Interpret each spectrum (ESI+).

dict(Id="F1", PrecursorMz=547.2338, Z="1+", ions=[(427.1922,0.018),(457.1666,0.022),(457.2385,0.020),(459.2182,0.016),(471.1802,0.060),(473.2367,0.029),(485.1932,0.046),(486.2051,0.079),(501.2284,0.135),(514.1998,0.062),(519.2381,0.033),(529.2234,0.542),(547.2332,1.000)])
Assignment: Ion C33H31N4O4+, likely [M+H]+ of C33H30N4O4; structure open. Confidence 0.71. Eluted at 852 s.
Peak formulas, by exact mass: 457.1666 C29H21N4O2+ | 486.2051 C31H26N4O2+• | 501.2284 C32H29N4O2+ | 514.1998 C32H26N4O3+• | 529.2234 C33H29N4O3+ | 547.2332 precursor
Possible structures for C33H30N4O4 [M+H]+ (probability): C=CC1=C(C)c2cc3[nH]c(cc4nc5c6c7[nH]c(cc1n2)c(C)c7C(=O)OC6(O)C(=O)CCC5C4C)c(C)c3C=C (in silico) (11%) | not listed (89%)

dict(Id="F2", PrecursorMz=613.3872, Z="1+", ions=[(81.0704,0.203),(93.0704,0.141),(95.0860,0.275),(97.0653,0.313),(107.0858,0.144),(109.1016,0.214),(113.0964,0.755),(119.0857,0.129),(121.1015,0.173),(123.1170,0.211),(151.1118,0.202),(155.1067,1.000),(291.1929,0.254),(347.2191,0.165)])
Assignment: Low-mass fragments fit 155.1067 C9H15O2+, 151.1118 C10H15O+, 123.1170 C9H15+, 121.1015 C9H13+, 119.0857 C9H11+, 113.0964 C7H13O+, 109.1016 C8H13+, 107.0858 C8H11+, 97.0653 C6H9O+, 95.0860 C7H11+, 93.0704 C7H9+, 81.0704 C6H9+. Eluted at 858 s.

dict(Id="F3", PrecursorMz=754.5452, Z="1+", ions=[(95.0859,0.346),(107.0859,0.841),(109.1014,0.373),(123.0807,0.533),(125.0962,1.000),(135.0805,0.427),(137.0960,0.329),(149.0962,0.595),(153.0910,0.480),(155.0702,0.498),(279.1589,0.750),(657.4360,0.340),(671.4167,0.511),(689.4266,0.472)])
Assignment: Ion C42H76NO10+, likely [M+NH4]+ of C42H72O10; structure open. Confidence 0.76. Eluted at 839 s.
Peak formulas, by exact mass: 95.0859 C7H11+ | 107.0859 C8H11+ | 109.1014 C8H13+ | 123.0807 C8H11O+ | 125.0962 C8H13O+ | 135.0805 C9H11O+ | 137.0960 C9H13O+ | 149.0962 C10H13O+ | 153.0910 C9H13O2+ | 155.0702 C8H11O3+ | 279.1589 C16H23O4+
Possible structures for C42H72O10 [M+NH4]+ (probability): CCC(C(=O)O)C1CCC(C)C(C(C)C(O)C(C)C(=O)C(CC)C2OC3(CCCC4(CCC(C)(C5CCC(O)(CC)C(C)O5)O4)O3)C(C)CC2C)O1 (6%) | CCC(C=O)C1CCC(C)C(C(C)C(O)C(C)C(=O)C(CC)C2OC3(CCC(O)C4(CCC(C)(C5CCC(O)(CC)C(C)O5)O4)O3)C(C)CC2C)O1 (6%) | not listed (88%)

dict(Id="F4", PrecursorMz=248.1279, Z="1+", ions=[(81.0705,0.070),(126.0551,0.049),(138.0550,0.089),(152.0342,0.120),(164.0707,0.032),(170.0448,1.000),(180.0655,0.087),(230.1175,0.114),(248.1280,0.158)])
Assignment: Ion formula C14H18NO3+; adduct and structure open. Some main peaks are unassigned, so the spectrum may be mixed. Eluted at 851 s.

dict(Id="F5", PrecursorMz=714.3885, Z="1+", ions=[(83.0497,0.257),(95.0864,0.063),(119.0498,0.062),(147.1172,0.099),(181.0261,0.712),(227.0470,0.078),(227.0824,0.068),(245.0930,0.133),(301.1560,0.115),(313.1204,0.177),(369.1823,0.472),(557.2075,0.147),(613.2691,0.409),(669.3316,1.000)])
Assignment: Precursor loses C2H7N to 669.3316. Low-mass fragments fit 147.1172 C11H15+, 83.0497 C5H7O+. Eluted at 830 s.

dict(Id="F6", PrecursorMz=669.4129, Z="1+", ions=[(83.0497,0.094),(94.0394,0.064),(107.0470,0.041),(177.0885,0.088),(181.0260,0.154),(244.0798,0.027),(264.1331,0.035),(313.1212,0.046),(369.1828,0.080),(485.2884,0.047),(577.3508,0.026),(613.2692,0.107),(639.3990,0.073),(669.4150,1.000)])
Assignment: Low-mass fragments fit 83.0497 C5H7O+. Eluted at 831 s.

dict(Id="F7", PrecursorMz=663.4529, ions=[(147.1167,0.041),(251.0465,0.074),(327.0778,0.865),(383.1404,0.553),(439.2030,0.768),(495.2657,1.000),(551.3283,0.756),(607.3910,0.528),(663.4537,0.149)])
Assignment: Precursor loses C4H8 to 607.3910. Ranked ion formulas (unconfirmed): C42H64O4P+ 0.59; C44H59N2O3+ 0.14. The first would be C42H63O4P as [M+H]+. Under C42H64O4P+: main product ions: 607.3910 C38H56O4P+, 551.3283 C34H48O4P+, 495.2657 C30H40O4P+, 439.2030 C26H32O4P+, 383.1404 C22H24O4P+, 327.0778 C18H16O4P+, 251.0465 C12H12O4P+, 147.1167 C11H15+. Eluted at 843 s.

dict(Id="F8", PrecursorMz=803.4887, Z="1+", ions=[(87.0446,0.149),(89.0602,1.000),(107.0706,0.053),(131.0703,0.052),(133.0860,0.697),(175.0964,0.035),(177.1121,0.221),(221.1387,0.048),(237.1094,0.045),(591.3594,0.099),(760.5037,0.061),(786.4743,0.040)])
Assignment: Low-mass fragments fit 133.0860 C6H13O3+, 131.0703 C6H11O3+, 107.0706 C4H11O3+, 89.0602 C4H9O2+, 87.0446 C4H7O2+. Often a marker: 133.0860 (polyethylene glycol unit), 89.0602 (polyethylene glycol unit); isomers are possible. Eluted at 838 s.

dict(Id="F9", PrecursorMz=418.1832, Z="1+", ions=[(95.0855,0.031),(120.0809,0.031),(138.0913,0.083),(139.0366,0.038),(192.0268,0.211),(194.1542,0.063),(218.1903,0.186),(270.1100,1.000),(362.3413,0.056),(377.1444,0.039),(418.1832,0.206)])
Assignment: Ion C20H29NNaO7+, likely [M+Na]+ of C20H29NO7; structure open. Confidence 0.86. Eluted at 829 s.
Peak formulas, by exact mass: 138.0913 C8H12NO+ | 192.0268 C7H7NNaO4+ | 194.1542 C12H20NO+ | 218.1903 C15H24N+ | 270.1100 C14H17NNaO3+ | 418.1832 precursor

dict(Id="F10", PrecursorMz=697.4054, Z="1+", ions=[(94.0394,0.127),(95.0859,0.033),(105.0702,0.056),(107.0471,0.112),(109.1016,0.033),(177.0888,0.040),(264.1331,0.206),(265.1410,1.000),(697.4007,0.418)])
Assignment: Low-mass fragments fit 105.0702 C8H9+. Ranked ion formulas (unconfirmed): C35H63NaO10P+ 0.08. Eluted at 849 s.

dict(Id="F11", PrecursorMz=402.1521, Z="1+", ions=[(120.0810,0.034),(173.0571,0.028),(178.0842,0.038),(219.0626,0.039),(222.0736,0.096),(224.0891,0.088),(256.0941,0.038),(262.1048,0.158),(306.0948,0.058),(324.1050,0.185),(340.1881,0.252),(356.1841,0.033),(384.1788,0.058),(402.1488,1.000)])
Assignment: Precursor loses C6H6 to 324.1050, C6H10O4 to 256.0941. Low-mass fragments fit 120.0810 C8H10N+. Eluted at 833 s.

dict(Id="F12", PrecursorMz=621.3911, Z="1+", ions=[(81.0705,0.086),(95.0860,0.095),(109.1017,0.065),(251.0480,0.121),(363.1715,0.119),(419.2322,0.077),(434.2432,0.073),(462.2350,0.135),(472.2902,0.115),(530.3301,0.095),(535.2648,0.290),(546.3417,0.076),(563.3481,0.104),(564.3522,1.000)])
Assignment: Low-mass fragments fit 109.1017 C8H13+, 95.0860 C7H11+, 81.0705 C6H9+. Eluted at 855 s.

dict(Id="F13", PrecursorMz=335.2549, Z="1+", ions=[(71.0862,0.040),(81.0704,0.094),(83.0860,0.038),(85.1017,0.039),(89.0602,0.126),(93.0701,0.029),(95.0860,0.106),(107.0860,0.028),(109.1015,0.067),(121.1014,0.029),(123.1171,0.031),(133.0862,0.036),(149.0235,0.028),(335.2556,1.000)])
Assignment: Low-mass fragments fit 133.0862 C6H13O3+, 123.1171 C9H15+, 121.1014 C9H13+, 109.1015 C8H13+, 107.0860 C8H11+, 95.0860 C7H11+, 93.0701 C7H9+, 89.0602 C4H9O2+, 85.1017 C6H13+, 83.0860 C6H11+, 81.0704 C6H9+, 71.0862 C5H11+. Often a marker: 133.0862 (polyethylene glycol unit), 89.0602 (polyethylene glycol unit); isomers are possible. Eluted at 838 s.

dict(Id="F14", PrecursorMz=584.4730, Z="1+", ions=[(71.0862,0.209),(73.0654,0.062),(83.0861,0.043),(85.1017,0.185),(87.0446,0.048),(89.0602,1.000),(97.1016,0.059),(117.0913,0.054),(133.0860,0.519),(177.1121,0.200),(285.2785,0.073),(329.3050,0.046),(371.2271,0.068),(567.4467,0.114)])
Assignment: Tentatively CCCCCCCCCCCCCCOCCOCCOCCOCCOCCOCCOCCOCCO or a related isomer (C30H62O9, [M+NH4]+). Confidence 0.56. Eluted at 855 s.
Peak formulas, by exact mass: 71.0862 C5H11+ | 73.0654 C4H9O+ | 83.0861 C6H11+ | 85.1017 C6H13+ | 87.0446 C4H7O2+ | 89.0602 C4H9O2+ | 97.1016 C7H13+ | 117.0913 C6H13O2+ | 133.0860 C6H13O3+ | 177.1121 C8H17O4+ | 285.2785 C18H37O2+ | 567.4467 C30H63O9+
Possible structures for C30H62O9 [M+NH4]+ (probability): CCCCCCCCCCCCCCOCCOCCOCCOCCOCCOCCOCCOCCO (56%) | not listed (44%)

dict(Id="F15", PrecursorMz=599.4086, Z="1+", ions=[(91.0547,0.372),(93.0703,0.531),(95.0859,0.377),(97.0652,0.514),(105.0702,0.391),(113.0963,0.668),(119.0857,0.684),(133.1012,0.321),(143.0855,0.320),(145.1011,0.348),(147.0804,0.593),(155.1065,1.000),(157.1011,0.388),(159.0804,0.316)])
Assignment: Ion formula C40H55O4+; adduct and structure open. This scan alone may not settle the call. Confidence 0.90. Eluted at 843 s.
Peak formulas, by exact mass: 91.0547 C7H7+ | 93.0703 C7H9+ | 95.0859 C7H11+ | 97.0652 C6H9O+ | 105.0702 C8H9+ | 113.0963 C7H13O+ | 119.0857 C9H11+ | 133.1012 C10H13+ | 143.0855 C11H11+ | 145.1011 C11H13+ | 147.0804 C10H11O+ | 155.1065 C9H15O2+ | 157.1011 C12H13+ | 159.0804 C11H11O+

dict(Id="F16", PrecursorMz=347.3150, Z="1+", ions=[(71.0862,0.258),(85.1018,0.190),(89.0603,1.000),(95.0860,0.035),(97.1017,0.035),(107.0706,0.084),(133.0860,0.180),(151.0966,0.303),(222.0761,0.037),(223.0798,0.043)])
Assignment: Likely 2-[2-(2-tetradecoxyethoxy)ethoxy]ethanol, CCCCCCCCCCCCCCOCCOCCOCCO or a close isomer (C20H42O4, [M+H]+). Confidence 0.71. Eluted at 864 s.
Peak formulas, by exact mass: 71.0862 C5H11+ | 85.1018 C6H13+ | 107.0706 C4H11O3+ | 151.0966 C6H15O4+
Possible structures for C20H42O4 [M+H]+ (probability): 2-[2-(2-tetradecoxyethoxy)ethoxy]ethanol, CCCCCCCCCCCCCCOCCOCCOCCO (71%) | not listed (29%)

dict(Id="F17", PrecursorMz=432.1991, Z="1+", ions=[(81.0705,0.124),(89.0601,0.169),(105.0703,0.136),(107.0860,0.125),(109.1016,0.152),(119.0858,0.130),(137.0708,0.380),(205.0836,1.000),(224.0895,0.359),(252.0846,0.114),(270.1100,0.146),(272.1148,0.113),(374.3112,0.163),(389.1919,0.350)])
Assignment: Low-mass fragments fit 137.0708 C7H9N2O+, 119.0858 C9H11+, 109.1016 C8H13+, 107.0860 C8H11+, 105.0703 C8H9+, 89.0601 C4H9O2+, 81.0705 C6H9+. Often a marker: 89.0601 (polyethylene glycol unit); isomers are possible. Eluted at 828 s.

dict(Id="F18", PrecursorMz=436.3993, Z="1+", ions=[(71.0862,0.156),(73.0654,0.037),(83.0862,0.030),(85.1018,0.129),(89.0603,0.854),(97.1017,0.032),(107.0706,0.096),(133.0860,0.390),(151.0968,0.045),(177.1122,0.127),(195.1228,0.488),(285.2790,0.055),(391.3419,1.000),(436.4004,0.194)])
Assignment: Tentatively 2-[2-[2-(2-hexadecoxyethoxy)ethoxy]ethoxy]ethanol, CCCCCCCCCCCCCCCCOCCOCCOCCOCCO or a related isomer (C24H50O5, [M+NH4]+). Confidence 0.59. Eluted at 861 s.
Peak formulas, by exact mass: 71.0862 C5H11+ | 85.1018 C6H13+ | 107.0706 C4H11O3+ | 151.0968 C6H15O4+ | 195.1228 C8H19O5+ | 391.3419 C22H47O5+ | 436.4004 precursor
Possible structures for C24H50O5 [M+NH4]+ (probability): 2-[2-[2-(2-hexadecoxyethoxy)ethoxy]ethoxy]ethanol, CCCCCCCCCCCCCCCCOCCOCCOCCOCCO (59%) | not listed (41%)

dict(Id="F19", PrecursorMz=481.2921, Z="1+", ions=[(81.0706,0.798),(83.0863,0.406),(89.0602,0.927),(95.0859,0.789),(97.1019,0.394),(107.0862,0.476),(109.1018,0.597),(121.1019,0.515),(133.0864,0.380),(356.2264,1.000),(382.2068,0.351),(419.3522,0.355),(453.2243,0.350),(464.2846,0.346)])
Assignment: Ion formula probably C23H46O8P+. The call may need more than this one scan. Confidence 0.58. Eluted at 836 s.
Peak formulas, by exact mass: 81.0706 C6H9+ | 83.0863 C6H11+ | 89.0602 C4H9O2+ | 95.0859 C7H11+ | 97.1019 C7H13+ | 107.0862 C8H11+ | 109.1018 C8H13+ | 121.1019 C9H13+ | 133.0864 C6H13O3+

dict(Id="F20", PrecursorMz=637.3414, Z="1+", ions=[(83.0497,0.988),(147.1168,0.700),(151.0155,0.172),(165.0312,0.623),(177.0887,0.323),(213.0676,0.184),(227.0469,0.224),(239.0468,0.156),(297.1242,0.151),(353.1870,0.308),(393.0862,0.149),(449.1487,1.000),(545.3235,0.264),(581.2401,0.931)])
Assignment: Low-mass fragments fit 147.1168 C11H15+, 83.0497 C5H7O+. Eluted at 848 s.

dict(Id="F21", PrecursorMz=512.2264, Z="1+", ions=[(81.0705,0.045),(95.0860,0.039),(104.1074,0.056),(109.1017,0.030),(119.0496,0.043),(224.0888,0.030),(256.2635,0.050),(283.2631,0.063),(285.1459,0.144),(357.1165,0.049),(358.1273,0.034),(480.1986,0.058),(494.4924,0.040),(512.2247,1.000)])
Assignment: Ion C26H35NNaO8+, likely [M+Na]+ of C26H35NO8; structure open. Confidence 0.82. Eluted at 831 s.
Peak formulas, by exact mass: 81.0705 C6H9+ | 95.0860 C7H11+ | 104.1074 C5H14NO+ | 109.1017 C8H13+ | 119.0496 C8H7O+ | 285.1459 C16H22NaO3+ | 358.1273 C17H21NNaO6+ | 512.2247 precursor

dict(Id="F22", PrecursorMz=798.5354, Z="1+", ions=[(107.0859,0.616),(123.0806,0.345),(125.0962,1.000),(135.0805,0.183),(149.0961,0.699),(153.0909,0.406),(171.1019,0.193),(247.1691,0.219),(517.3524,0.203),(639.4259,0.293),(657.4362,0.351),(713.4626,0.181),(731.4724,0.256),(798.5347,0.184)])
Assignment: Tentatively CCC(=O)OC1(CO)OC(C2CC(C)C(C3(C)CCC(C4(C)CC(C)C5(OC(CC6CCC(C)C(C(C)C(=O)O)O6)CC(OC)C5C)O4)O3)O2)C(C)CC1C or a related isomer (C43H72O12, [M+NH4]+). Confidence 0.51. Eluted at 851 s.
Peak formulas, by exact mass: 107.0859 C8H11+ | 123.0806 C8H11O+ | 125.0962 C8H13O+ | 135.0805 C9H11O+ | 149.0961 C10H13O+ | 153.0909 C9H13O2+ | 171.1019 C9H15O3+ | 247.1691 C16H23O2+ | 517.3524 C31H49O6+ | 713.4626 C42H65O9+ | 731.4724 C42H67O10+ | 798.5347 precursor

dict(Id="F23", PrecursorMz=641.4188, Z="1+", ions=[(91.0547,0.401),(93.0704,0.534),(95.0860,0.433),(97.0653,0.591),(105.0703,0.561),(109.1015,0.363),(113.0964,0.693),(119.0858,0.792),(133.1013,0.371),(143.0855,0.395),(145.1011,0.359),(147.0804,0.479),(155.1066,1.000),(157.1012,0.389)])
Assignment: Tentatively Crassostreaxanthin A acetate, CC(=O)CC1CC(C)C(C)(CC(=O)C(C)=CC=CC(C)=CC=CC=C(C)C=CC=C(C)C#CC2=C(C)CC(OC(C)=O)CC2(C)C)O1 or a related isomer (C42H56O5, [M+H]+). Confidence 0.52. Eluted at 829 s.
Peak formulas, by exact mass: 91.0547 C7H7+ | 93.0704 C7H9+ | 95.0860 C7H11+ | 97.0653 C6H9O+ | 105.0703 C8H9+ | 109.1015 C8H13+ | 113.0964 C7H13O+ | 119.0858 C9H11+ | 133.1013 C10H13+ | 143.0855 C11H11+ | 145.1011 C11H13+ | 147.0804 C10H11O+ | 155.1066 C9H15O2+ | 157.1012 C12H13+
Possible structures (probability): Crassostreaxanthin A acetate, CC(=O)CC1CC(C)C(C)(CC(=O)C(C)=CC=CC(C)=CC=CC=C(C)C=CC=C(C)C#CC2=C(C)CC(OC(C)=O)CC2(C)C)O1 as [M+H]+ (40%) | Fucoxanthin, CC(=O)OC1CC(C)(C)C(=C=CC(C)=CC=CC(C)=CC=CC=C(C)C=CC=C(C)C(=O)CC23OC2(C)CC(O)CC3(C)C)C(C)(O)C1 as [M+H-H2O]+ (16%) | not listed (44%)

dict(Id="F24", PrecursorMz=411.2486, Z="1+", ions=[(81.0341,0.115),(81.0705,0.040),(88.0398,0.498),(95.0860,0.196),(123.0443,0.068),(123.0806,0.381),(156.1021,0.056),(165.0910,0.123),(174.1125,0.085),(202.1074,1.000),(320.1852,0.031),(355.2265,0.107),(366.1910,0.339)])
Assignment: Precursor loses C2H7N to 366.1910. Ranked ion formulas (unconfirmed): C21H35N2O6+ 0.68. Under C21H35N2O6+: main product ions: 366.1910 C19H28NO6+, 202.1074 C9H16NO4+, 174.1125 C8H16NO3+, 165.0910 C10H13O2+, 156.1021 C8H14NO2+, 123.0806 C8H11O+, 123.0443 C7H7O2+, 95.0860 C7H11+, 88.0398 C3H6NO2+, 81.0341 C5H5O+. Eluted at 863 s.

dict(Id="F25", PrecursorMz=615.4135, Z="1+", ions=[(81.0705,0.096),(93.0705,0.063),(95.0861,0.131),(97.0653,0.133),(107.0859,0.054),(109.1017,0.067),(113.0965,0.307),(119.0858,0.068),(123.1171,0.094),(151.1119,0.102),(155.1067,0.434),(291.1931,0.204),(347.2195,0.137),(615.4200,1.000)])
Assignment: Low-mass fragments fit 155.1067 C9H15O2+, 151.1119 C10H15O+, 123.1171 C9H15+, 119.0858 C9H11+, 113.0965 C7H13O+, 109.1017 C8H13+, 107.0859 C8H11+, 97.0653 C6H9O+, 95.0861 C7H11+, 93.0705 C7H9+, 81.0705 C6H9+. Eluted at 857 s.

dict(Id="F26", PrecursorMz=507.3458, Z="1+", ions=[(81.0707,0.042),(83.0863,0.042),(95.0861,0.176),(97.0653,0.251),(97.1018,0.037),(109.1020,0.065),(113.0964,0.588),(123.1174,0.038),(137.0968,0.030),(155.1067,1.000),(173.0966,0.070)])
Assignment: Low-mass fragments fit 155.1067 C9H15O2+, 113.0964 C7H13O+, 97.0653 C6H9O+, 95.0861 C7H11+. Ranked ion formulas (unconfirmed): C33H47O4+ 0.39. Eluted at 863 s.

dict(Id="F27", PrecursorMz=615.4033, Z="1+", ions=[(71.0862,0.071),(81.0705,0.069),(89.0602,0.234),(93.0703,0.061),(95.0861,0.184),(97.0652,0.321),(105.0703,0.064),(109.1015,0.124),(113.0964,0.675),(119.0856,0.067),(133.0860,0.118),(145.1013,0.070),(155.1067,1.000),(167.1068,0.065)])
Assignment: Ion formula probably C40H55O5+. Confidence 0.77. Eluted at 825 s.
Peak formulas, by exact mass: 71.0862 C5H11+ | 81.0705 C6H9+ | 93.0703 C7H9+ | 95.0861 C7H11+ | 97.0652 C6H9O+ | 105.0703 C8H9+ | 109.1015 C8H13+ | 113.0964 C7H13O+ | 119.0856 C9H11+ | 145.1013 C11H13+ | 155.1067 C9H15O2+ | 167.1068 C10H15O2+

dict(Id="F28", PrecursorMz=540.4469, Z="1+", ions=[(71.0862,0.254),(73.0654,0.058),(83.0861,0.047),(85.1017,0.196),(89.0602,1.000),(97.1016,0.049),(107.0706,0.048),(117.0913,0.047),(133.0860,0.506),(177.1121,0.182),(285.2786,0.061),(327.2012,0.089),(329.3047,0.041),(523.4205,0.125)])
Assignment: Tentatively CCCCCCCCCCCCCCOCCOCCOCCOCCOCCOCCOCCO or a related isomer (C28H58O8, [M+NH4]+). Confidence 0.53. Eluted at 856 s.
Peak formulas, by exact mass: 71.0862 C5H11+ | 73.0654 C4H9O+ | 83.0861 C6H11+ | 85.1017 C6H13+ | 97.1016 C7H13+ | 107.0706 C4H11O3+ | 117.0913 C6H13O2+ | 285.2786 C18H37O2+ | 327.2012 C14H31O8+ | 523.4205 C28H59O8+
Possible structures for C28H58O8 [M+NH4]+ (probability): CCCCCCCCCCCCCCOCCOCCOCCOCCOCCOCCOCCO (53%) | not listed (47%)

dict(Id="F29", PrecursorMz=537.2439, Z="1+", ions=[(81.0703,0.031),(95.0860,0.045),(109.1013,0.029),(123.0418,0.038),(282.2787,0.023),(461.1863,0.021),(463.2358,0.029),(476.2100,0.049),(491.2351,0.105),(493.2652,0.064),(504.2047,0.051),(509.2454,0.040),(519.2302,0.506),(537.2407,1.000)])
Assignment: Low-mass fragments fit 109.1013 C8H13+, 95.0860 C7H11+, 81.0703 C6H9+. Eluted at 835 s.

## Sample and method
Organisms in the study include: Fungi, Bacteria, Eukaryota
Preparation in this study: Sediment extracts analysed by UHPLC coupled to Q Exactive Orbitrap mass spectrometer.
Study design: Ocean sediments from the Arctic and the Gulf of Maine were profiled by untargeted metabolomics. The runs are single environmental samples with no treatment groups.
Material: ocean sediment
Method: UHPLC Q Exactive Orbitrap
Dataset: Ocean Sediments
